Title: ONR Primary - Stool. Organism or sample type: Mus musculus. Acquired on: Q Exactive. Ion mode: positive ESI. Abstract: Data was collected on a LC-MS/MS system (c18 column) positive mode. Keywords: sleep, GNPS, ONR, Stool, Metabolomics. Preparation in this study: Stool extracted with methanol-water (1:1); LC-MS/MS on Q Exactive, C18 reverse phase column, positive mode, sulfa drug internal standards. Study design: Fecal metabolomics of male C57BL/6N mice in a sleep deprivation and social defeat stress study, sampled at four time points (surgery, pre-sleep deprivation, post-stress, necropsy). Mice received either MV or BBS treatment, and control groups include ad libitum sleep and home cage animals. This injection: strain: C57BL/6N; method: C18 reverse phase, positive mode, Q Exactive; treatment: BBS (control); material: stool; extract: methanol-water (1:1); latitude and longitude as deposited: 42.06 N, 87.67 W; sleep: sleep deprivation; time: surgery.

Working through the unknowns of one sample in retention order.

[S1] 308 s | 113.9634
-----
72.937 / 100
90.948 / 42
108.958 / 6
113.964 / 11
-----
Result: Reads as iron adduct ion (FeC2H4NO+). Estimated probability 0.97.

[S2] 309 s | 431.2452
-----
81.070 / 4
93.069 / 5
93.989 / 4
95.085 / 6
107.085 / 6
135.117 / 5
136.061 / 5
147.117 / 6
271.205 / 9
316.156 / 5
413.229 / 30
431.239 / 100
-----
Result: By mass alone: 147.117 C11H15+, 135.117 C10H15+, 107.085 C8H11+, 95.085 C7H11+, 93.069 C7H9+, 81.070 C6H9+. No formula scored well. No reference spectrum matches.

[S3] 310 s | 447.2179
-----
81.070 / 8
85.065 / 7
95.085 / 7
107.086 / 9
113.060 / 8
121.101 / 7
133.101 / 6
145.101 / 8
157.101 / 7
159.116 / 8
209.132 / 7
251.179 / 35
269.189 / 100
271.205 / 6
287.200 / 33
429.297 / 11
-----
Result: By mass alone: 159.116 C12H15+, 157.101 C12H13+, 145.101 C11H13+, 133.101 C10H13+, 121.101 C9H13+, 113.060 C6H9O2+, 107.086 C8H11+, 95.085 C7H11+, 85.065 C5H9O+, 81.070 C6H9+. Formula candidates: C25H35O5S+ (92% of fragment height). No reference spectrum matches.

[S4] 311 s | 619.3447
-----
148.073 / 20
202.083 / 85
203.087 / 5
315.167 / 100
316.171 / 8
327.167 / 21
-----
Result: [M+Na]+ of C33H48N4O6, probably Stercobilinogen, CCC1C(=O)NC(Cc2[nH]c(Cc3[nH]c(CC4NC(=O)C(C)C4CC)c(C)c3CCC(=O)O)c(CCC(=O)O)c2C)C1C. Estimated probability 0.77.
Assigned peaks: 202.083 C10H13NNaO2+; 148.073 C7H11NNaO+
Possible structures for C33H48N4O6 [M+Na]+ (probability): Stercobilinogen, CCC1C(=O)NC(Cc2[nH]c(Cc3[nH]c(CC4NC(=O)C(C)C4CC)c(C)c3CCC(=O)O)c(CCC(=O)O)c2C)C1C, p=0.77; something else, p=0.23

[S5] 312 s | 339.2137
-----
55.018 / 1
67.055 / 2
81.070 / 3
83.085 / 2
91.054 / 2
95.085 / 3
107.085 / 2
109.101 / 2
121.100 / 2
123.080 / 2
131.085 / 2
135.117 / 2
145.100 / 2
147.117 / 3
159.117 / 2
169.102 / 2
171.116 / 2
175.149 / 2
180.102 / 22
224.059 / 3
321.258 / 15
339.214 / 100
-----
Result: By mass alone: 171.116 C13H15+, 169.102 C13H13+, 159.117 C12H15+, 147.117 C11H15+, 145.100 C11H13+, 135.117 C10H15+, 131.085 C10H11+, 123.080 C8H11O+, 121.100 C9H13+, 109.101 C8H13+, 107.085 C8H11+, 95.085 C7H11+, 91.054 C7H7+, 83.085 C6H11+, 81.070 C6H9+, 67.055 C5H7+, 55.018 C3H3O+. No formula scored well. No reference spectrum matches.

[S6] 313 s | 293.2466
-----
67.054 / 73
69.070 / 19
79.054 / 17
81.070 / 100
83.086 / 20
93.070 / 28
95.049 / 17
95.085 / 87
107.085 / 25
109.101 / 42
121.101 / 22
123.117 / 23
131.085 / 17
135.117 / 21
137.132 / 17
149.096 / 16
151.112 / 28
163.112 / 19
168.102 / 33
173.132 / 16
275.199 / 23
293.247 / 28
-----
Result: Tentatively the lipid FA 18:3 methyl ester (C19H32O2, [M+H]+). Estimated probability 0.83.
Assigned peaks: 293.247 C19H33O2+ (precursor); 163.112 C11H15O+; 151.112 C10H15O+; 149.096 C10H13O+; 137.132 C10H17+; 135.117 C10H15+; 131.085 C10H11+; 123.117 C9H15+; 121.101 C9H13+; 109.101 C8H13+; 107.085 C8H11+; 95.085 C7H11+; 95.049 C6H7O+; 93.070 C7H9+; 83.086 C6H11+; 81.070 C6H9+; 79.054 C6H7+; 69.070 C5H9+; 67.054 C5H7+

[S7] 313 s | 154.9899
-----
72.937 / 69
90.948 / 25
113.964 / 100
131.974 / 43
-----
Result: Likely inorganic or metal-containing ion. Estimated probability 0.80.

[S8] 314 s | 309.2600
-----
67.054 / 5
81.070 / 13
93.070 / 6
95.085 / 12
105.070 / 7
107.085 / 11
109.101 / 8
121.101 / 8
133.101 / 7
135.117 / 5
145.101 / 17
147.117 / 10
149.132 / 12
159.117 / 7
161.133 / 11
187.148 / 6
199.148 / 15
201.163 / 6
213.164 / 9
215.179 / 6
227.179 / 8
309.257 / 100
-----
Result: Ion formula probably C23H33+. Estimated probability 0.71.
Assigned peaks: 309.257 C23H33+ (precursor); 227.179 C17H23+ (loss of C6H10); 215.179 C16H23+ (loss of C7H10); 213.164 C16H21+ (loss of C7H12); 201.163 C15H21+; 199.148 C15H19+; 187.148 C14H19+; 161.133 C12H17+; 159.117 C12H15+; 149.132 C11H17+; 147.117 C11H15+; 145.101 C11H13+; 135.117 C10H15+; 133.101 C10H13+; 121.101 C9H13+; 109.101 C8H13+; 107.085 C8H11+; 105.070 C8H9+; 95.085 C7H11+; 93.070 C7H9+; 81.070 C6H9+; 67.054 C5H7+

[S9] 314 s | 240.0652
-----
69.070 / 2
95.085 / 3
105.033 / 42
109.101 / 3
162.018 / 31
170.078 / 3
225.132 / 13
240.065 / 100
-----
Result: Ion C14H10NO3+, likely [M+H]+ of C14H9NO3; structure open. Estimated probability 0.82.
Assigned peaks: 240.065 C14H10NO3+ (precursor); 105.033 C7H5O+
Possible structures for C14H9NO3 [M+H]+ (probability): 6-Benzoyl-2(3H)-benzoxazolone, O=C(c1ccccc1)c1ccc2nc(O)oc2c1, p=0.15; something else, p=0.85

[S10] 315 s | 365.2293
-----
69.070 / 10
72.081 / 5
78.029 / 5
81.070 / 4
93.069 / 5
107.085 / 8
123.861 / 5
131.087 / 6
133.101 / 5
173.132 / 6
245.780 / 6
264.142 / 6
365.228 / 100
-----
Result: Ion formula probably C19H34NaO5+. This ion alone may not settle the call. Estimated probability 0.80.
Assigned peaks: 365.228 C19H34NaO5+ (precursor); 173.132 C13H17+; 133.101 C10H13+; 107.085 C8H11+; 93.069 C7H9+; 81.070 C6H9+; 69.070 C5H9+

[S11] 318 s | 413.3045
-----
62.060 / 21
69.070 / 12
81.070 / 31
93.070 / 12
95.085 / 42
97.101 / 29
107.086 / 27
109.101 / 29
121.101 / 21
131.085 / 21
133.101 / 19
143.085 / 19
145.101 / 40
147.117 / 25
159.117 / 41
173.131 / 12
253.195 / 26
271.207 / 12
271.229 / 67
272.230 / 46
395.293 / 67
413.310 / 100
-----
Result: Losses from the precursor: H2O to 395.293. By mass alone: 159.117 C12H15+, 147.117 C11H15+, 145.101 C11H13+, 143.085 C11H11+, 133.101 C10H13+, 131.085 C10H11+, 121.101 C9H13+, 109.101 C8H13+, 107.086 C8H11+, 97.101 C7H13+, 95.085 C7H11+, 93.070 C7H9+, 81.070 C6H9+, 69.070 C5H9+, 62.060 C2H8NO+. No formula scored well. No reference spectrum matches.

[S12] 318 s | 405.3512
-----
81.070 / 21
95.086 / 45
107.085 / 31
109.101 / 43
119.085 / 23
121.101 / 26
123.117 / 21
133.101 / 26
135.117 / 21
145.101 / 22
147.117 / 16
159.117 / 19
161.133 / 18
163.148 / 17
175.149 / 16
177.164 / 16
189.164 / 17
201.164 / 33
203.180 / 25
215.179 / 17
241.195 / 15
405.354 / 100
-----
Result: The ion at 203.180 would be the monomer if this is a proton-bound dimer. Formula candidates: C30H45+ (100% of fragment height). Under C30H45+: fragment formulas: 241.195 C18H25+, 215.179 C16H23+, 203.180 C15H23+, 201.164 C15H21+, 189.164 C14H21+, 177.164 C13H21+, 175.149 C13H19+, 163.148 C12H19+, 161.133 C12H17+, 159.117 C12H15+, 147.117 C11H15+, 145.101 C11H13+, 135.117 C10H15+, 133.101 C10H13+, 123.117 C9H15+, 121.101 C9H13+, 119.085 C9H11+, 109.101 C8H13+, 107.085 C8H11+, 95.086 C7H11+, 81.070 C6H9+. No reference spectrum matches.

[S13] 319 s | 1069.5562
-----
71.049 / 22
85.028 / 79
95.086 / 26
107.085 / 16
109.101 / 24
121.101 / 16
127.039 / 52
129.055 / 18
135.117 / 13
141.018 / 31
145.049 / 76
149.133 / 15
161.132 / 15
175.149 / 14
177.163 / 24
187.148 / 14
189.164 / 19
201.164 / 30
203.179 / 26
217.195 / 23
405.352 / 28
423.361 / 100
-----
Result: [M+H]+ of C54H84O21; probably Soyasaponin bg, CC1=C(O)C(=O)CC(OC2CC(C)(C)CC3C4=CCC5C6(C)CCC(OC7OC(C(=O)O)C(O)C(O)C7OC7OC(CO)C(O)C(O)C7OC7OC(C)C(O)C(O)C7O)C(C)(CO)C6CCC5(C)C4(C)CCC23C)O1 or a near isomer. Estimated probability 0.89.
Assigned peaks: 423.361 C30H47O+; 405.352 C30H45+; 217.195 C16H25+; 203.179 C15H23+; 201.164 C15H21+; 189.164 C14H21+; 187.148 C14H19+; 177.163 C13H21+; 175.149 C13H19+; 161.132 C12H17+; 149.133 C11H17+; 145.049 C6H9O4+; 141.018 C6H5O4+; 135.117 C10H15+; 129.055 C6H9O3+; 127.039 C6H7O3+; 121.101 C9H13+; 109.101 C8H13+; 107.085 C8H11+; 95.086 C7H11+; 85.028 C4H5O2+; 71.049 C4H7O+
Possible structures (probability): Soyasaponin bg, CC1=C(O)C(=O)CC(OC2CC(C)(C)CC3C4=CCC5C6(C)CCC(OC7OC(C(=O)O)C(O)C(O)C7OC7OC(CO)C(O)C(O)C7OC7OC(C)C(O)C(O)C7O)C(C)(CO)C6CCC5(C)C4(C)CCC23C)O1 as [M+H]+, p=0.21; Primulic acid, CC1OC(OC2C(OC3CCC4(C)C(CCC5(C)C4CC=C4C6CC(C)(C)CCC6(CO)C(O)CC45C)C3(C)C)OC(C(=O)O)C(OC3OC(COC4OC(CO)C(O)C(O)C4O)C(O)C(O)C3O)C2O)C(O)C(O)C1O as [M+H-2H2O]+, p=0.03; something else, p=0.76

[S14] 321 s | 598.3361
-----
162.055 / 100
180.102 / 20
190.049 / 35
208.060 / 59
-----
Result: Formula candidates: C34H48NO8+ (91% of fragment height). Under C34H48NO8+: fragments: 208.060 C10H10NO4+, 190.049 C10H8NO3+, 180.102 C10H14NO2+, 162.055 C9H8NO2+. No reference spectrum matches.

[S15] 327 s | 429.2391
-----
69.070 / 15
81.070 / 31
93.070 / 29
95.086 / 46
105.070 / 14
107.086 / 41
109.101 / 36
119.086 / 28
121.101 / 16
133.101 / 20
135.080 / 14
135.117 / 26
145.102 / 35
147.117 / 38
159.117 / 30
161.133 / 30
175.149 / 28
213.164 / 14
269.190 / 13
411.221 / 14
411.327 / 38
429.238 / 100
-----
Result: Ion C24H38KO4+, likely [M+K]+ of C24H38O4; structure open. This ion alone may not settle the call. Estimated probability 0.71.
Assigned peaks: 429.238 C24H38KO4+ (precursor); 269.190 C19H25O+; 213.164 C16H21+; 175.149 C13H19+; 161.133 C12H17+; 159.117 C12H15+; 147.117 C11H15+; 145.102 C11H13+; 135.117 C10H15+; 135.080 C9H11O+; 133.101 C10H13+; 121.101 C9H13+; 119.086 C9H11+; 109.101 C8H13+; 107.086 C8H11+; 105.070 C8H9+; 95.086 C7H11+; 93.070 C7H9+; 81.070 C6H9+; 69.070 C5H9+

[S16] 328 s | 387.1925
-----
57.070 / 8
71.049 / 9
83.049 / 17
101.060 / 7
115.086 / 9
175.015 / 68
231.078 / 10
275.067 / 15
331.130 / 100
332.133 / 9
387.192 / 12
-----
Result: Ion formula probably C21H27N2O5+. Estimated probability 0.75.
Assigned peaks: 387.192 C21H27N2O5+ (precursor); 331.130 C17H19N2O5+ (loss of C4H8); 275.067 C13H11N2O5+; 115.086 C5H11N2O+; 101.060 C5H9O2+; 83.049 C5H7O+; 71.049 C4H7O+; 57.070 C4H9+

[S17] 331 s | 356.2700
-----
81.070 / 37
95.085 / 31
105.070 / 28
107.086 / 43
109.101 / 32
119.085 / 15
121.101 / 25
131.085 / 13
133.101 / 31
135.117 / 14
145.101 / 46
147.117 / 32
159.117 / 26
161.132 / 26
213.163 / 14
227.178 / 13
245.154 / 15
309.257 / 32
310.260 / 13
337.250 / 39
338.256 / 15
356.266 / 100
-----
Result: Formula candidates: C22H34N3O+ (87% of fragment height). If right, neutral C22H33N3O, [M+H]+. Under C22H34N3O+: fragments: 227.178 C17H23+, 213.163 C16H21+, 161.132 C12H17+, 159.117 C12H15+, 147.117 C11H15+, 145.101 C11H13+, 135.117 C10H15+, 133.101 C10H13+, 131.085 C10H11+, 121.101 C9H13+, 119.085 C9H11+, 109.101 C8H13+, 107.086 C8H11+, 105.070 C8H9+, 95.085 C7H11+, 81.070 C6H9+. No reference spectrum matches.

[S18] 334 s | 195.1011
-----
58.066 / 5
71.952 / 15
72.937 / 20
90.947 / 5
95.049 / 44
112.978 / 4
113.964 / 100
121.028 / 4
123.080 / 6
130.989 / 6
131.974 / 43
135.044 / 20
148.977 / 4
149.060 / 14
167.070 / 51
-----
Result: Ion C11H15O3+, likely [M+H]+ of C11H14O3; structure open. Some main peaks are unassigned, so the spectrum may be mixed.

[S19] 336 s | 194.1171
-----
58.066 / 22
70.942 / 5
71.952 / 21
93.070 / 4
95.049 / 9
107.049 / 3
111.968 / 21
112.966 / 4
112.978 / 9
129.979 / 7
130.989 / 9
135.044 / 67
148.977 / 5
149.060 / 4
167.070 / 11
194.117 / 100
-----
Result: Ion C11H16NO2+, likely [M]+ of C11H16NO2; structure open. Estimated probability 0.79.
Assigned peaks: 194.117 C11H16NO2+ (precursor); 149.060 C9H9O2+ (loss of C2H7N); 135.044 C8H7O2+ (loss of C3H9N); 107.049 C7H7O+ (loss of C4H9NO); 95.049 C6H7O+ (loss of C5H9NO); 93.070 C7H9+; 58.066 C3H8N+
Possible structures for C11H16NO2 [M]+ (probability): (4-carboxyphenyl)methyl-trimethylazanium, C[N+](C)(C)Cc1ccc(C(=O)O)cc1, p=0.48; (3-carboxyphenyl)methyl-trimethylazanium, C[N+](C)(C)Cc1cccc(C(=O)O)c1, p=0.03; something else, p=0.49

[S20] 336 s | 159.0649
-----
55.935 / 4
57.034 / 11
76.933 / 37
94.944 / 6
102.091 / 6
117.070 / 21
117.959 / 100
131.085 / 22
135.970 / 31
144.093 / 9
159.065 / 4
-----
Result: Likely inorganic or metal-containing ion. A better scan would help confirm this. Estimated probability 0.78.

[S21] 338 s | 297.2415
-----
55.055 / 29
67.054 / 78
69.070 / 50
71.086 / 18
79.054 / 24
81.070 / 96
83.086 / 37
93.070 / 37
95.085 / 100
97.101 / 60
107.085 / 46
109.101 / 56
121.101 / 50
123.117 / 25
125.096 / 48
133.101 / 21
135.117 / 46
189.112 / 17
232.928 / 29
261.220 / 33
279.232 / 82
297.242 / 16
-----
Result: Tentatively the lipid FA 18:1;O2 (C18H34O4, [M+H-H2O]+). Estimated probability 0.54.
Assigned peaks: 297.242 C18H33O3+ (precursor); 279.232 C18H31O2+ (loss of H2O); 261.220 C18H29O+ (loss of 2 H2O); 135.117 C10H15+; 133.101 C10H13+; 125.096 C8H13O+; 123.117 C9H15+; 121.101 C9H13+; 109.101 C8H13+; 107.085 C8H11+; 97.101 C7H13+; 95.085 C7H11+; 93.070 C7H9+; 83.086 C6H11+; 81.070 C6H9+; 79.054 C6H7+; 71.086 C5H11+; 69.070 C5H9+; 67.054 C5H7+; 55.055 C4H7+

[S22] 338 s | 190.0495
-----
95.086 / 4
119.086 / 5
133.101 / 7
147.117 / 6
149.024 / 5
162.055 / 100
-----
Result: Tentatively Kynurenic acid, O=C(O)c1cc(=O)c2ccccc2[nH]1 (C10H7NO3, [M+H]+). Estimated probability 0.55.
Assigned peaks: 162.055 C9H8NO2+ (loss of CO); 149.024 C8H5O3+ (loss of C2H3N)
Possible structures for C10H7NO3 [M+H]+ (probability): Kynurenic acid, O=C(O)c1cc(=O)c2ccccc2[nH]1, p=0.55; something else, p=0.45
